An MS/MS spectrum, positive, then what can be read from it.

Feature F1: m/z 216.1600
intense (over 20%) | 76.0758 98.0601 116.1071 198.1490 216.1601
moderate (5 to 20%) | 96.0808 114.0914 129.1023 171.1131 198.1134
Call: Ion formula probably C11H22NO3+. Estimated probability 0.80. Retention time: 40 s.
Assigned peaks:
  216.1601 = C11H22NO3+ (precursor)
  198.1490 = C11H20NO2+ (H2O lost)
  116.1071 = C6H14NO+ (C5H8O2 lost)
  114.0914 = C6H12NO+ (C5H10O2 lost)
  98.0601 = C5H8NO+ (C6H14O2 lost)
  96.0808 = C6H10N+ (C5H12O3 lost)
  76.0758 = C3H10NO+ (C8H12O2 lost)

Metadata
Species: Alternaria
Mass spectrometer: Q Exactive
Sample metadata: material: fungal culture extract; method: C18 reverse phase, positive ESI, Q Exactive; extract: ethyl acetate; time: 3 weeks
Title: Chemical and Genetic Fungal Diversity
